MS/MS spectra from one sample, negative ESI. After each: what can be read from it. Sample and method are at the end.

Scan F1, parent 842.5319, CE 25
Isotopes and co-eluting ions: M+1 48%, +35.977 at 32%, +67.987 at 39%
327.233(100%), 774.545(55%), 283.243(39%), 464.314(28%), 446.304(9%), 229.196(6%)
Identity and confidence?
Probably PE O-40:7, C45H78NO7P, as [M-H+HCOONa]-. This ion alone may not settle the call. (p = 0.81). Elutes at 603 s.
Assigned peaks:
  m/z 774.545 C45H77NO7P- (CHNaO2 lost)
  m/z 327.233 C22H31O2-
  m/z 283.243 C21H31-
  m/z 229.196 C17H25-

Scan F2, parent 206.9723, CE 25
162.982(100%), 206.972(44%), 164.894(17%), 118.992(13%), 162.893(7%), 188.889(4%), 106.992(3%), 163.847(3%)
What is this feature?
Likely inorganic or metal-containing ion. (p = 0.80). Elutes at 607 s.

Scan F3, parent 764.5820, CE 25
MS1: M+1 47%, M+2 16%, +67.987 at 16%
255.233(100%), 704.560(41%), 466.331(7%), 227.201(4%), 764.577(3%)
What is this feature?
Ion C41H83NO9P-, likely [M+HCOO]- of C40H82NO7P; structure open. (p = 0.98). Elutes at 608 s.
Assigned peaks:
  m/z 764.577 precursor
  m/z 704.560 C39H79NO7P- (C2H4O2 lost)
  m/z 466.331 C23H49NO6P-
  m/z 255.233 C16H31O2-
  m/z 227.201 C14H27O2-

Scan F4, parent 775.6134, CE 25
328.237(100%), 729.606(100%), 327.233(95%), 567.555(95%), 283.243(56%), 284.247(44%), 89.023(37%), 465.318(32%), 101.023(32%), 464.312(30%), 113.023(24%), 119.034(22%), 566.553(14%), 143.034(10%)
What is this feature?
Ion formula C43H84NO10-; adduct and structure open. What was isolated is the M+1 isotope of that ion. The spectrum may be mixed. Elutes at 608 s.

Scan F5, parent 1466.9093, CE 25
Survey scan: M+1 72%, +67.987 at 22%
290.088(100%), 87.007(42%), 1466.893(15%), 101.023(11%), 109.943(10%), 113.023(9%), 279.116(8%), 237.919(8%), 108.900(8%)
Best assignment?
[M-H]- of C73H133N3O26; a weak lead is GM2 d20:1/22:0, CCCCCCCCCCCCCCCC=CC(O)C(COC1OC(CO)C(OC2OC(CO)C(OC3OC(CO)C(O)C(O)C3NC(C)=O)C(OC3(C(=O)O)CC(O)C(NC(C)=O)C(C(O)C(O)CO)O3)C2O)C(O)C1O)NC(=O)CCCCCCCCCCCCCCCCCCCCC or something close to it. (p = 0.51). Elutes at 609 s.
Ranked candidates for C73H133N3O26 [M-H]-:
  GM2 d18:1/24:0, CCCCCCCCCCCCCC=CC(O)C(COC1OC(CO)C(OC2OC(CO)C(OC3OC(CO)C(O)C(O)C3NC(C)=O)C(OC3(C(=O)O)CC(O)C(NC(C)=O)C(C(O)C(O)CO)O3)C2O)C(O)C1O)NC(=O)CCCCCCCCCCCCCCCCCCCCCCC, p=0.30
  GM2 d20:1/22:0, CCCCCCCCCCCCCCCC=CC(O)C(COC1OC(CO)C(OC2OC(CO)C(OC3OC(CO)C(O)C(O)C3NC(C)=O)C(OC3(C(=O)O)CC(O)C(NC(C)=O)C(C(O)C(O)CO)O3)C2O)C(O)C1O)NC(=O)CCCCCCCCCCCCCCCCCCCCC, p=0.07
  other, p=0.63
Assigned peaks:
  m/z 1466.893 precursor
  m/z 290.088 C11H16NO8-

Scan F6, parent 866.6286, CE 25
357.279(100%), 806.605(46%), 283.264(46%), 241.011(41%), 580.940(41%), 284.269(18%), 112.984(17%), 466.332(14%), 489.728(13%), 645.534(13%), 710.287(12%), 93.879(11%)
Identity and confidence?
A weak lead: PC O-40:5, C48H88NO7P, [M+HCOO]-. (p = 0.59) The spectrum may be mixed. Elutes at 609 s.
Assigned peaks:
  m/z 806.605 C47H85NO7P- (C2H4O2 lost)
  m/z 645.534 C40H71NO5-•
  m/z 466.332 C30H44NO3-
  m/z 357.279 C24H37O2-
  m/z 283.264 C18H35O2-
  m/z 241.011 C6H10O8P-

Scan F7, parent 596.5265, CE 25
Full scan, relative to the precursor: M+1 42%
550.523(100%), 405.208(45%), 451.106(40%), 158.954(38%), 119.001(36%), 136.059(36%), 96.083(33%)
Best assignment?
Best ion formula, uncertain: C36H70NO5-. Elutes at 610 s.

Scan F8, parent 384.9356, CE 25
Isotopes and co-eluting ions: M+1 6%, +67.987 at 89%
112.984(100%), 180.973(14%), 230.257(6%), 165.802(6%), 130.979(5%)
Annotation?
Likely inorganic or metal-containing ion. (p = 0.65). Elutes at 610 s.

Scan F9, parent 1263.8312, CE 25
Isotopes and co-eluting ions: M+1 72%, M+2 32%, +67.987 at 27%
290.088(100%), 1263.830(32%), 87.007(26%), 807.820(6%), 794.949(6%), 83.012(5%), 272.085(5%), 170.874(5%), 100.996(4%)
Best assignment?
Ion C65H119N2O21-, likely [M-H]- of C65H120N2O21; structure open. Class: Sphingolipids. (p = 0.89). Elutes at 615 s.
Ranked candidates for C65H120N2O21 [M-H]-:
  GM3 d18:1/24:0, CCCCCCCCCCCCCC=CC(O)C(COC1OC(CO)C(OC2OC(CO)C(O)C(OC3(C(=O)O)CC(O)C(NC(C)=O)C(C(O)C(O)CO)O3)C2O)C(O)C1O)NC(=O)CCCCCCCCCCCCCCCCCCCCCCC, p=0.28
  GM3 d20:1/22:0, CCCCCCCCCCCCCCCC=CC(O)C(COC1OC(CO)C(OC2OC(CO)C(O)C(OC3(C(=O)O)CC(O)C(NC(C)=O)C(C(O)C(O)CO)O3)C2O)C(O)C1O)NC(=O)CCCCCCCCCCCCCCCCCCCCC, p=0.10
  other, p=0.62
Assigned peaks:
  m/z 1263.830 precursor
  m/z 290.088 C11H16NO8-

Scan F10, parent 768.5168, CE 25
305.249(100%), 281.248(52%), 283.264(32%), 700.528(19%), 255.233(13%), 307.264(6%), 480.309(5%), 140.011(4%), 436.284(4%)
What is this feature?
Probably PE O-34:2, C39H76NO7P, as [M-H+HCOONa]-. This ion alone may not settle the call. (p = 0.88) The spectrum may be mixed. Elutes at 618 s.
Assigned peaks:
  m/z 700.528 C39H75NO7P- (CHNaO2 lost)
  m/z 480.309 C23H47NO7P-
  m/z 307.264 C20H35O2-
  m/z 305.249 C20H33O2-
  m/z 283.264 C18H35O2-
  m/z 281.248 C18H33O2-
  m/z 255.233 C16H31O2-

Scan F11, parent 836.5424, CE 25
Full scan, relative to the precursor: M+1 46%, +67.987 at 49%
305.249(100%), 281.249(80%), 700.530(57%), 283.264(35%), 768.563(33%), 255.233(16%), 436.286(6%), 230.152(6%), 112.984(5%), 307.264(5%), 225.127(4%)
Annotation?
Probably PE 38:3, C43H80NO8P, as [M-H+HCOONa]-. This ion alone may not settle the call. (p = 0.76). Elutes at 618 s.
Assigned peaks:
  m/z 700.530 C39H75NO7P- (C5H5NaO3 lost)
  m/z 436.286 C28H38NO3-
  m/z 307.264 C20H35O2-
  m/z 305.249 C20H33O2-
  m/z 283.264 C18H35O2-
  m/z 281.249 C18H33O2-
  m/z 255.233 C16H31O2-
  m/z 230.152 C13H21NNaO-

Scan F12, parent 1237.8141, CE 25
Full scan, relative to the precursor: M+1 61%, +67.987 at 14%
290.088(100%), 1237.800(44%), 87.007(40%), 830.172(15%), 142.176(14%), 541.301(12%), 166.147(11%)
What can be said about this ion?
[M-H]- of C63H118N2O21; a weak lead is GM3 d18:0/22:0, CCCCCCCCCCCCCCCCCCCCCC(=O)NC(COC1OC(CO)C(OC2OC(CO)C(O)C(OC3(C(=O)O)CC(O)C(NC(C)=O)C(C(O)C(O)CO)O3)C2O)C(O)C1O)C(O)CCCCCCCCCCCCCCC or something close to it. This scan alone may not settle the call. (p = 0.50). Elutes at 618 s.
Ranked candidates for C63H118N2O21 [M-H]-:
  GM3 d18:0/22:0, CCCCCCCCCCCCCCCCCCCCCC(=O)NC(COC1OC(CO)C(OC2OC(CO)C(O)C(OC3(C(=O)O)CC(O)C(NC(C)=O)C(C(O)C(O)CO)O3)C2O)C(O)C1O)C(O)CCCCCCCCCCCCCCC, p=0.24
  GM3 d20:0/20:0, CCCCCCCCCCCCCCCCCCCC(=O)NC(COC1OC(CO)C(OC2OC(CO)C(O)C(OC3(C(=O)O)CC(O)C(NC(C)=O)C(C(O)C(O)CO)O3)C2O)C(O)C1O)C(O)CCCCCCCCCCCCCCCCC, p=0.15
  other, p=0.61
Assigned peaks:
  m/z 290.088 C11H16NO8-

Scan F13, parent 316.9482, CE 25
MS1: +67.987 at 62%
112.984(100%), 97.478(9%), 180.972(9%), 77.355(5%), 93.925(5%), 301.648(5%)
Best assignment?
Probably not a sample metabolite as such: salt cluster ion, C5HO6F6Na2-. This scan alone may not settle the call. (p = 0.93). Elutes at 622 s.

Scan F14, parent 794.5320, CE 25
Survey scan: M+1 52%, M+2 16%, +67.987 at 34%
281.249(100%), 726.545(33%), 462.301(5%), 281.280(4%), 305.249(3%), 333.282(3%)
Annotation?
Probably PE O-36:3, C41H78NO7P, as [M-H+HCOONa]-. This ion alone may not settle the call. (p = 0.72). Elutes at 624 s.
Assigned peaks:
  m/z 726.545 C41H77NO7P- (CHNaO2 lost)
  m/z 281.249 C18H33O2-

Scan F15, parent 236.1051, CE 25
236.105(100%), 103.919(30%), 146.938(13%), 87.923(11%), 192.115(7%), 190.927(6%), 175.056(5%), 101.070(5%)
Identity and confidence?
Likely inorganic or metal-containing ion. (p = 0.80) The spectrum may be mixed. Elutes at 625 s.

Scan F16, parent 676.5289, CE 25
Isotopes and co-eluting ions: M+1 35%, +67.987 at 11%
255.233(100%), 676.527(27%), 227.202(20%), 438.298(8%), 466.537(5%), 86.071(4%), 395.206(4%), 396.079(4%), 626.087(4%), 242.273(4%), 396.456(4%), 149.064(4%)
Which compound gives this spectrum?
Ion C37H75NO7P-, likely [M-H]- of C37H76NO7P; structure open. Class: Glycerophospholipids. (p = 0.97). Elutes at 626 s.
Assigned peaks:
  m/z 676.527 precursor
  m/z 438.298 C21H45NO6P-
  m/z 255.233 C16H31O2-
  m/z 227.202 C14H27O2-

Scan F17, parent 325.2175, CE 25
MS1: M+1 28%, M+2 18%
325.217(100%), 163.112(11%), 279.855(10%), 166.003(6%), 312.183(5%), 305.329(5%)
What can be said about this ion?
Best ion formula, uncertain: C22H29O2-. Elutes at 627 s.

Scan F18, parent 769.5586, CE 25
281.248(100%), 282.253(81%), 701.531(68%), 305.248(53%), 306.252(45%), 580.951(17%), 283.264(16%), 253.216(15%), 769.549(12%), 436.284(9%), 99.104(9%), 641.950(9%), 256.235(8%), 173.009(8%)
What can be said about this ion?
Ion formula C43H79NO8P-; adduct and structure open. What was isolated is the M+1 isotope of that ion. The spectrum may be mixed. Elutes at 628 s.

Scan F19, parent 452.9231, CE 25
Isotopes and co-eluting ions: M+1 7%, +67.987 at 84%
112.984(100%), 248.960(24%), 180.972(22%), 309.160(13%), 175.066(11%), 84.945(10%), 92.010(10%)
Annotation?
Likely inorganic or metal-containing ion. (p = 0.80). Elutes at 630 s.

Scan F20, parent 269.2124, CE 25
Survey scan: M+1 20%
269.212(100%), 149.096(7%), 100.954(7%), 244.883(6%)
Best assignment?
Ion formula C16H29O3-; adduct and structure open. This scan alone may not settle the call. Elutes at 631 s.

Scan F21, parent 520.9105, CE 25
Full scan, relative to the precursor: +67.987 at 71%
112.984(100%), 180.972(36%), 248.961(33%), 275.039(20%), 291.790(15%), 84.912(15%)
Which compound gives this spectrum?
Likely inorganic or metal-containing ion. (p = 0.80). Elutes at 631 s.

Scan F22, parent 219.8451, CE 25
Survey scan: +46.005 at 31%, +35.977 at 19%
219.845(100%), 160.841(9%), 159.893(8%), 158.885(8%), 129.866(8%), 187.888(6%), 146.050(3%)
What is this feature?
Likely inorganic or metal-containing ion. (p = 0.80). Elutes at 632 s.

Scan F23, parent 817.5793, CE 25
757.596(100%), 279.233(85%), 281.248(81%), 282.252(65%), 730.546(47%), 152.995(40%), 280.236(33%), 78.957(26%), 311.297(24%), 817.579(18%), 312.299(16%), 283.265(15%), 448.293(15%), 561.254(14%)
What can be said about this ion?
Ion formula C44H83NO10P-; adduct and structure open. What was isolated is the M+1 isotope of that ion. The spectrum may be mixed. Elutes at 633 s.

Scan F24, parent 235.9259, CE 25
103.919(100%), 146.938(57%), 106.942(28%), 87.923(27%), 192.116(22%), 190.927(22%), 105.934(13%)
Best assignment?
Likely inorganic or metal-containing ion. (p = 0.80). Elutes at 635 s.

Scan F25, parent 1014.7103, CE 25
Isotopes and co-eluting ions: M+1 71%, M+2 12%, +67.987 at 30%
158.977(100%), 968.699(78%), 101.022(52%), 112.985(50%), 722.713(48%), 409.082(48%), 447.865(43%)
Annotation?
Best ion formula, uncertain: C55H100NO15-. This scan alone may not settle the call. Much of the strong signal is not assigned to this ion. Elutes at 635 s.

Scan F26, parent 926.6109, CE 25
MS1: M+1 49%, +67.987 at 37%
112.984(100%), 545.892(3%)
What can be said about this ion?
Best ion formula, uncertain: C48H90NNaO12P-. This ion alone may not settle the call. Elutes at 639 s.

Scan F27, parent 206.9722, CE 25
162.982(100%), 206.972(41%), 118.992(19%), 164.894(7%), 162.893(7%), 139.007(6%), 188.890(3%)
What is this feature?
Likely inorganic or metal-containing ion. (p = 0.80). Elutes at 639 s.

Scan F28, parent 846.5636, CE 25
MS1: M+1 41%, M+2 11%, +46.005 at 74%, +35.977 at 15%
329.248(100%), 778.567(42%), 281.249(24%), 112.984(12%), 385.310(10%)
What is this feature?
Probably PE O-40:5, C45H82NO7P, as [M-H+HCOONa]-. This ion alone may not settle the call. (p = 0.72). Elutes at 639 s.
Assigned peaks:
  m/z 385.310 C24H42NaO2-
  m/z 329.248 C22H33O2-
  m/z 281.249 C18H33O2-

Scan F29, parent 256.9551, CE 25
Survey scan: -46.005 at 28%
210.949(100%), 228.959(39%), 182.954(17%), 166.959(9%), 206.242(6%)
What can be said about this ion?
Likely inorganic or metal-containing ion. (p = 0.80). Elutes at 641 s.

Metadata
Organism or sample type: Homo sapiens
Instrument: Thermo Q Exactive Orbitrap
Run details: a blank or control run
Study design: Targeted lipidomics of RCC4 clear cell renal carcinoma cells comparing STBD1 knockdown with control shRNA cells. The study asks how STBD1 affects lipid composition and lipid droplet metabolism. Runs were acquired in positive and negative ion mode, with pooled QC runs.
Method: negative ion mode
Genotype: control shRNA (shNC)
Extract: methanol-chloroform lipid extraction
Material: renal cancer cells
Medium: DMEM with 10% fetal bovine serum
Strain: RCC4
Dataset: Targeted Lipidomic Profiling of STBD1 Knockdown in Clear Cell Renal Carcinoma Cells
